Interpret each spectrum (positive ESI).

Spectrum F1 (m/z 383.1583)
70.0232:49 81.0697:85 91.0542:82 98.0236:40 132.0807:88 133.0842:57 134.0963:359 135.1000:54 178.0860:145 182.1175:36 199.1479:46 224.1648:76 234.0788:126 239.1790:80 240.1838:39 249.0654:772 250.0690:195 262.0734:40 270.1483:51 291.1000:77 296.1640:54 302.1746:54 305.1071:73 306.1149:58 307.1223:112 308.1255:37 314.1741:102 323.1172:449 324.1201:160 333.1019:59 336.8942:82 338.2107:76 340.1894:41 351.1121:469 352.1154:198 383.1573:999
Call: Fragments with one fitting formula: 134.0963 C9H12N+, 132.0807 C9H10N+, 98.0236 C4H4NO2+, 91.0542 C7H7+, 81.0697 C6H9+. RT 9.4 min.

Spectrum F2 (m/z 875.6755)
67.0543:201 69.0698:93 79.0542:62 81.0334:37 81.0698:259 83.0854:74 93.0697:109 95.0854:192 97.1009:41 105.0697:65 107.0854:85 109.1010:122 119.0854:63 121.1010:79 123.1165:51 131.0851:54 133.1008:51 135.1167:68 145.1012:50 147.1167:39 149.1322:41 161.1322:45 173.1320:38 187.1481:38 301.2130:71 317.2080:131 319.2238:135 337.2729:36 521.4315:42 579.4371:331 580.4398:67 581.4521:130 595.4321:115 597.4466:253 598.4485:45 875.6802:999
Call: Fragments with one fitting formula: 173.1320 C13H17+, 161.1322 C12H17+, 149.1322 C11H17+, 147.1167 C11H15+, 145.1012 C11H13+, 135.1167 C10H15+, 133.1008 C10H13+, 131.0851 C10H11+, 123.1165 C9H15+, 121.1010 C9H13+, 119.0854 C9H11+, 109.1010 C8H13+, 107.0854 C8H11+, 105.0697 C8H9+, 97.1009 C7H13+, 95.0854 C7H11+, 93.0697 C7H9+, 83.0854 C6H11+, 81.0698 C6H9+, 81.0334 C5H5O+, 79.0542 C6H7+, 69.0698 C5H9+, 67.0543 C5H7+. RT 9.6 min.

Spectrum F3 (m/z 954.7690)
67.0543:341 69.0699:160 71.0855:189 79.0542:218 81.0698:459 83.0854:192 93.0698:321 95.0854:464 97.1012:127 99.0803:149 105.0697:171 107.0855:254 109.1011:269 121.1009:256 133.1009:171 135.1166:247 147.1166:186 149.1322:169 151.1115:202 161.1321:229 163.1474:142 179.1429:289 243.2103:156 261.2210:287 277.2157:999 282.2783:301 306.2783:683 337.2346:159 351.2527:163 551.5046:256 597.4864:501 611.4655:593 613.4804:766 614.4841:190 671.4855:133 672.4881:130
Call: Best ion formula, uncertain: C57H105NNaO8+. This ion alone may not settle the call. Estimated probability 0.74. RT 9.6 min.
Assigned peaks: 671.4855 C39H68NaO7+; 611.4655 C37H64NaO5+; 351.2527 C21H35O4+; 337.2346 C18H34NaO4+; 306.2783 C20H36NO+; 282.2783 C18H36NO+; 277.2157 C18H29O2+; 261.2210 C18H29O+; 243.2103 C18H27+; 179.1429 C12H19O+; 163.1474 C12H19+; 161.1321 C12H17+; 151.1115 C10H15O+; 149.1322 C11H17+; 147.1166 C11H15+; 135.1166 C10H15+; 133.1009 C10H13+; 121.1009 C9H13+; 109.1011 C8H13+; 107.0855 C8H11+; 105.0697 C8H9+; 99.0803 C6H11O+; 97.1012 C7H13+; 95.0854 C7H11+; 93.0698 C7H9+; 83.0854 C6H11+; 81.0698 C6H9+; 79.0542 C6H7+; 71.0855 C5H11+; 69.0699 C5H9+; 67.0543 C5H7+

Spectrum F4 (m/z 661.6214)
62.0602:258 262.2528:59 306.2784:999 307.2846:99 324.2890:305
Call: Candidate ion formulas, none certain: C42H81N2O3+ (score 0.53, explains 83%). If right, neutral C42H80N2O3, [M+H]+. If C42H81N2O3+: main product ions: 324.2890 C20H38NO2+, 306.2784 C20H36NO+, 262.2528 C18H32N+, 62.0602 C2H8NO+. RT 9.7 min.

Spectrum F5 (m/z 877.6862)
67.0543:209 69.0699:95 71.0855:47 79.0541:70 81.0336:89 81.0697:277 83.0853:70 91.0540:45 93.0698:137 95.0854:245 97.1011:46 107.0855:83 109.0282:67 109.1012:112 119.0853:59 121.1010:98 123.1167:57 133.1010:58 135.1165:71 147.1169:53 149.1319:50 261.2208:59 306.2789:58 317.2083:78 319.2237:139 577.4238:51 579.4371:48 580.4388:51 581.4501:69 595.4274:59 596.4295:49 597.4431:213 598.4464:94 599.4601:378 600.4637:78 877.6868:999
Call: Fragments with one fitting formula: 149.1319 C11H17+, 147.1169 C11H15+, 135.1165 C10H15+, 133.1010 C10H13+, 123.1167 C9H15+, 121.1010 C9H13+, 119.0853 C9H11+, 109.1012 C8H13+, 109.0282 C6H5O2+, 107.0855 C8H11+, 97.1011 C7H13+, 95.0854 C7H11+, 93.0698 C7H9+, 91.0540 C7H7+, 83.0853 C6H11+, 81.0697 C6H9+, 81.0336 C5H5O+, 79.0541 C6H7+, 71.0855 C5H11+, 69.0699 C5H9+, 67.0543 C5H7+. RT 9.8 min.

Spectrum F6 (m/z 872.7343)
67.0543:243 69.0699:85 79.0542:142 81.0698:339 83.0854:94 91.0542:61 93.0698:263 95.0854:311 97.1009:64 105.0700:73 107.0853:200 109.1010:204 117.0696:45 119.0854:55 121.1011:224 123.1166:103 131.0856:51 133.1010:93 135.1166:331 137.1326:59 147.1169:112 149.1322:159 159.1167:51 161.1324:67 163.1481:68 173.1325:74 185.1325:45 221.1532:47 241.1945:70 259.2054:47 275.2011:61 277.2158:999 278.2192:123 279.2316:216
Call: Fragments with one fitting formula: 173.1325 C13H17+, 163.1481 C12H19+, 161.1324 C12H17+, 159.1167 C12H15+, 149.1322 C11H17+, 147.1169 C11H15+, 137.1326 C10H17+, 135.1166 C10H15+, 133.1010 C10H13+, 131.0856 C10H11+, 123.1166 C9H15+, 121.1011 C9H13+, 119.0854 C9H11+, 109.1010 C8H13+, 107.0853 C8H11+, 105.0700 C8H9+, 97.1009 C7H13+, 95.0854 C7H11+, 93.0698 C7H9+, 91.0542 C7H7+, 83.0854 C6H11+, 81.0698 C6H9+, 79.0542 C6H7+, 69.0699 C5H9+, 67.0543 C5H7+. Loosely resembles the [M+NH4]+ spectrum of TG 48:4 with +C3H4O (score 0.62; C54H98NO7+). RT 10.1 min.

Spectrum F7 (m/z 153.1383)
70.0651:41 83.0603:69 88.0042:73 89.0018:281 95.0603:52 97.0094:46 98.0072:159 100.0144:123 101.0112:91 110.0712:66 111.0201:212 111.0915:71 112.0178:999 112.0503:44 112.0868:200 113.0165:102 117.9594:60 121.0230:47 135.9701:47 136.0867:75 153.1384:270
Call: Composition C9H17N2+; not identified further. This ion alone may not settle the call. Much of the strong signal is not assigned to this ion. RT 10.3 min.

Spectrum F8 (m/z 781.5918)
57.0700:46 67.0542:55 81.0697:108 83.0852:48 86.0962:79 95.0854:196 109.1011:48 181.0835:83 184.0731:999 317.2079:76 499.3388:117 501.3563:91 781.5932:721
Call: Fragments with one fitting formula: 95.0854 C7H11+, 86.0962 C5H12N+, 81.0697 C6H9+, 67.0542 C5H7+. RT 10.5 min.

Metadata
Instrument: Q Exactive
Study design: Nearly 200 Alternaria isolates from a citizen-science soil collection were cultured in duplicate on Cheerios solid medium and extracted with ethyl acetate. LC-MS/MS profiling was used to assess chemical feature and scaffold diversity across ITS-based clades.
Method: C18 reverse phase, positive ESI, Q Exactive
Material: fungal culture extract
Time: 3 weeks
Extract: ethyl acetate
Run type: medium control
Title: Chemical and Genetic Fungal Diversity
